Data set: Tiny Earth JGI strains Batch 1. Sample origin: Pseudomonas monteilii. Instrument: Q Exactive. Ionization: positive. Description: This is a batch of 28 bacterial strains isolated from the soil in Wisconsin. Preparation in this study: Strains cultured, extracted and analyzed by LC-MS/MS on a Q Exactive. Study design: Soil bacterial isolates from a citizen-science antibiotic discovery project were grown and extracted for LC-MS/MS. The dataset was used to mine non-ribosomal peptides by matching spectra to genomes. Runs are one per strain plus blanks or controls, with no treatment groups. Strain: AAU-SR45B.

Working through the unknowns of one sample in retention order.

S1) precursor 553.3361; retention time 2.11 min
m/z:70.066 | int:47 | label:C4H8N+; m/z:72.082 | int:15 | label:C4H10N+; m/z:147.077 | int:35 | label:C5H11N2O3+; m/z:183.150 | int:18 | label:C10H19N2O+; m/z:211.145 | int:29 | label:C11H19N2O2+; m/z:227.103 | int:6 | label:C10H15N2O4+; m/z:229.155 | int:16 | label:C11H21N2O3+; m/z:244.130 | int:100 | label:C10H18N3O4+
ID: Tentatively CC(C)CC(N)C(=O)N1CCCC1C(=O)NC(C(=O)N1CCCC1C(=O)NC(CCC(N)=O)C(=O)O)C(C)C or a related isomer (C26H44N6O7, [M+H]+).
Chance of each structure for C26H44N6O7 [M+H]+: 33% CC(C)CC(N)C(=O)N1CCCC1C(=O)NC(C(=O)N1CCCC1C(=O)NC(CCC(N)=O)C(=O)O)C(C)C; 67% not listed

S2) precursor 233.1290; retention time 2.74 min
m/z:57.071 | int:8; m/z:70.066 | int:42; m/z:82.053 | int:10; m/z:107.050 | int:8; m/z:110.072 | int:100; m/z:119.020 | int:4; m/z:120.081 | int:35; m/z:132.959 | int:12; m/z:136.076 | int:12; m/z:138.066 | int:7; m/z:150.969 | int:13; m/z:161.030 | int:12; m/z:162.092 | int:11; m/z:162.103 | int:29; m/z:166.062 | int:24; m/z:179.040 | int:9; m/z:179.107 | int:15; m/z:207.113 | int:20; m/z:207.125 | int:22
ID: Tentative composition C13H17N2O2+.

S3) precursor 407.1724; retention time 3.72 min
m/z:70.066 | int:12 | label:C4H8N+; m/z:100.910 | int:6; m/z:132.007 | int:7; m/z:151.059 | int:6; m/z:157.076 | int:15 | label:C10H9N2+; m/z:188.071 | int:9 | label:C11H10NO2+; m/z:202.220 | int:6; m/z:203.082 | int:100 | label:C11H11N2O2+; m/z:244.130 | int:6; m/z:257.107 | int:14; m/z:270.115 | int:11; m/z:271.124 | int:34 | label:C19H15N2+ (C3H8N2O4 lost); m/z:281.108 | int:29 | label:C20H13N2+ (C2H10N2O4 lost); m/z:283.123 | int:9; m/z:309.102 | int:11; m/z:327.114 | int:55 | label:C21H15N2O2+ (CH8N2O2 lost); m/z:373.119 | int:15; m/z:384.851 | int:7; m/z:390.145 | int:61 | label:C22H20N3O4+ (NH3 lost); m/z:407.172 | int:29 | label:C22H23N4O4+ precursor
ID: [M+H]+ of C22H22N4O4; best candidate, uncertain: NC(Cc1c(-c2[nH]c3ccccc3c2CC(N)C(=O)O)[nH]c2ccccc12)C(=O)O.
Chance of each structure for C22H22N4O4 [M+H]+: 52% NC(Cc1c(-c2[nH]c3ccccc3c2CC(N)C(=O)O)[nH]c2ccccc12)C(=O)O; 4% NC(Cc1cn(C2(CC(N)C(=O)O)C=Nc3ccccc32)c2ccccc12)C(=O)O; 44% not listed

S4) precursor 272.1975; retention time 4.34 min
m/z:69.071 | int:4 | label:C5H9+; m/z:70.066 | int:20 | label:C4H8N+; m/z:84.082 | int:79 | label:C5H10N+ (C8H16N2O3 lost); m/z:86.097 | int:100 | label:C5H12N+ (C8H14N2O3 lost); m/z:96.081 | int:8 | label:C6H10N+ (C7H16N2O3 lost); m/z:98.097 | int:67 | label:C6H12N+ (C7H14N2O3 lost); m/z:100.113 | int:46 | label:C6H14N+ (C7H12N2O3 lost); m/z:113.108 | int:9 | label:C6H13N2+ (C7H13NO3 lost); m/z:128.071 | int:15 | label:C6H10NO2+ (C7H16N2O lost); m/z:141.103 | int:30 | label:C7H13N2O+ (C6H13NO2 lost); m/z:142.087 | int:74 | label:C7H12NO2+ (C6H14N2O lost); m/z:159.113 | int:94 | label:C7H15N2O2+ (C6H11NO lost); m/z:175.120 | int:10; m/z:255.171 | int:10 | label:C13H23N2O3+ (NH3 lost); m/z:272.198 | int:88 | label:C13H26N3O3+ precursor
ID: C13H26N3O3+; most likely C13H25N3O3 as [M+H]+. No structure assigned. Likely class: Carboxylic acids and derivatives.

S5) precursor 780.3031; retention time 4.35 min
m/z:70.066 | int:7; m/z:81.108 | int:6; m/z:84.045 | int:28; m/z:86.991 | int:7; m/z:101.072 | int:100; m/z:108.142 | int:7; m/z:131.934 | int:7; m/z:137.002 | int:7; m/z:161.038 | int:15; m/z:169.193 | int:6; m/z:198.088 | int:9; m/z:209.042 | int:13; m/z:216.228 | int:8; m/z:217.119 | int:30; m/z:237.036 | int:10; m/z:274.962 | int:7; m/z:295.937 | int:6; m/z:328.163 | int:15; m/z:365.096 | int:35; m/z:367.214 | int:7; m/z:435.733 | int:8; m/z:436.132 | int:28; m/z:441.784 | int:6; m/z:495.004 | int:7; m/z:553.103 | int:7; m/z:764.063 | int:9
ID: By mass alone: 101.072 C4H9N2O+, 84.045 C4H6NO+. Possible markers: 84.045 (glutamate or glutamine fragment).

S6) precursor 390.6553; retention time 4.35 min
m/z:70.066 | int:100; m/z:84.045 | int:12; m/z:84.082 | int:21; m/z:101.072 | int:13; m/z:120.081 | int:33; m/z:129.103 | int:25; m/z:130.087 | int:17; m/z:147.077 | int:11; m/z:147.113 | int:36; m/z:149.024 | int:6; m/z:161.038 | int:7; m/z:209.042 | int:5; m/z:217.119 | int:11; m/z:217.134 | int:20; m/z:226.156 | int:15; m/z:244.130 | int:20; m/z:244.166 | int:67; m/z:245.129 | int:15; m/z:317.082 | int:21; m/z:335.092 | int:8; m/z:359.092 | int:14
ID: By mass alone: 147.113 C6H15N2O2+, 147.077 C5H11N2O3+, 130.087 C6H12NO2+, 129.103 C6H13N2O+, 120.081 C8H10N+, 101.072 C4H9N2O+, 84.082 C5H10N+. Possible markers: 120.081 (phenylalanine immonium), 84.082 (lysine or pipecolate immonium).

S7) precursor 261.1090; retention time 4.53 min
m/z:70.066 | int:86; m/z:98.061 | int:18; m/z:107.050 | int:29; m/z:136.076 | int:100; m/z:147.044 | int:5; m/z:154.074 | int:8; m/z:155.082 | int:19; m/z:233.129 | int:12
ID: By mass alone: 155.082 C7H11N2O2+, 107.050 C7H7O+, 98.061 C5H8NO+.

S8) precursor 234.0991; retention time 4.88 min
m/z:132.959 | int:9; m/z:136.062 | int:100 | label:C5H6N5+ (C5H6O2 lost); m/z:150.969 | int:6; m/z:191.972 | int:13; m/z:234.099 | int:13 | label:C10H12N5O2+ precursor
ID: C10H12N5O2+; most likely C10H11N5O2 as [M+H]+. No structure assigned.
Chance of each structure for C10H11N5O2 [M+H]+: 15% Nc1ncnc2c1ncn2C1C=CC(CO)O1; 85% not listed
